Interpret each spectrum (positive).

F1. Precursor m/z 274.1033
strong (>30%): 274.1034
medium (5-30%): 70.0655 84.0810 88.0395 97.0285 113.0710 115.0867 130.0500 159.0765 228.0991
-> Ion C10H16N3O6+, likely [M+H]+ of C10H15N3O6; structure open. Confidence 0.77. Eluted at 22 s.
Peak assignments: 70.0655: C4H8N+ | 84.0810: C5H10N+ | 88.0395: C3H6NO2+ | 97.0285: C5H5O2+ | 113.0710: C5H9N2O+ | 115.0867: C5H11N2O+ | 130.0500: C5H8NO3+ | 159.0765: C6H11N2O3+ | 274.1034: C10H16N3O6+ precursor

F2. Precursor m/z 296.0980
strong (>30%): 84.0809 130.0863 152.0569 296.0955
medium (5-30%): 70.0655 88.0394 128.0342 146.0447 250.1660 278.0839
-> By mass alone: 146.0447 C5H8NO4+, 130.0863 C6H12NO2+, 128.0342 C5H6NO3+, 88.0394 C3H6NO2+, 84.0809 C5H10N+, 70.0655 C4H8N+. Eluted at 21 s.

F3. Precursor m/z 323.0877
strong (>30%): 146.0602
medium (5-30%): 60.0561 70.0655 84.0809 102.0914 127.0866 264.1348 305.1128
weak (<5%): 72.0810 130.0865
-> By mass alone: 127.0866 C6H11N2O+, 102.0914 C5H12NO+, 84.0809 C5H10N+, 70.0655 C4H8N+. Eluted at 28 s.

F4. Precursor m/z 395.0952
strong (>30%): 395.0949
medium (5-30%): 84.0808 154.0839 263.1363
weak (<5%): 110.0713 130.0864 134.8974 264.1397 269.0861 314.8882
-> By mass alone: 130.0864 C6H12NO2+, 110.0713 C5H8N3+, 84.0808 C5H10N+. Eluted at 18 s.

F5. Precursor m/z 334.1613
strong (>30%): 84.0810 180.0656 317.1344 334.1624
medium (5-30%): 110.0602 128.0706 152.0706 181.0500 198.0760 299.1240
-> Neutral losses: NH3 to 317.1344, H2O + NH3 to 299.1240. By mass alone: 152.0706 C8H10NO2+, 128.0706 C6H10NO2+, 110.0602 C6H8NO+, 84.0810 C5H10N+. Eluted at 20 s.

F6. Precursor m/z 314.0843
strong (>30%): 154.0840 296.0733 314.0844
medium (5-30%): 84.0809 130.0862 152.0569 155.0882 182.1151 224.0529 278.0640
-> Ion formula probably C11H17NNaO8+. Confidence 0.68. Eluted at 18 s.
Peak assignments: 84.0809: C5H10N+ | 130.0862: C6H12NO2+ | 154.0840: C6H13NNaO2+ | 182.1151: C8H17NNaO2+ | 224.0529: C8H11NNaO5+ (loss of C3H6O3) | 296.0733: C11H15NNaO7+ (loss of H2O) | 314.0844: C11H17NNaO8+ precursor
Ranked candidates for C11H17NO8 [M+Na]+: N-Fructosyl pyroglutamate, O=C(O)C1CCC(=O)N1CC1(O)OC(CO)C(O)C1O 11% | O=C(O)CCCC(NC(CCC(=O)O)C(=O)O)C(=O)O 8% | O=C(O)C1CCC(=O)N1CC1(O)OCC(O)C(O)C1O 4% | something else 77%

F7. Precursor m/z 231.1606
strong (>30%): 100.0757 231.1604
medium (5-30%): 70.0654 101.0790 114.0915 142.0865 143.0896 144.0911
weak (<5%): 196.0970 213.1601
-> By mass alone: 70.0654 C4H8N+. Eluted at 24 s.

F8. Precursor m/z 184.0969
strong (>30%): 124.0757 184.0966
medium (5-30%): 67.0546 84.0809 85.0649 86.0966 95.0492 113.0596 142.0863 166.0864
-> Ion formula probably C9H14NO3+. A better scan would help confirm this. Confidence 0.75. Eluted at 33 s.
Peak assignments: 67.0546: C5H7+ | 84.0809: C5H10N+ | 85.0649: C5H9O+ (loss of C4H5NO2) | 86.0966: C5H12N+ (loss of C4H2O3) | 95.0492: C6H7O+ (loss of C3H7NO2) | 113.0596: C6H9O2+ (loss of C3H5NO) | 124.0757: C7H10NO+ (loss of C2H4O2) | 142.0863: C7H12NO2+ (loss of C2H2O) | 166.0864: C9H12NO2+ (loss of H2O) | 184.0966: C9H14NO3+ precursor

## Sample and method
Sample origin: Mus musculus
Instrument: Q Exactive
Study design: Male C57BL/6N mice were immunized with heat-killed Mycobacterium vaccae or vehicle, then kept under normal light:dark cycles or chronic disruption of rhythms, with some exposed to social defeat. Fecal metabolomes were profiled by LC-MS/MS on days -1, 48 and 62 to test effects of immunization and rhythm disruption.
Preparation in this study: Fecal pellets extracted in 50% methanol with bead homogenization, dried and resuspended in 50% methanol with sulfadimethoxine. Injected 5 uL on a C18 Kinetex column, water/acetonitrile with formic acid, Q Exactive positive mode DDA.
This injection: treatment: vehicle (borate-buffered saline); time: day 62; material: feces; social defeat: SD; method: C18 reverse phase, positive mode, Q Exactive; strain: C57BL/6N; setting: normal light:dark cycle; latitude and longitude as deposited: 40.10 N, 107.25 W
Title: ONR Primary - Stool
Accession: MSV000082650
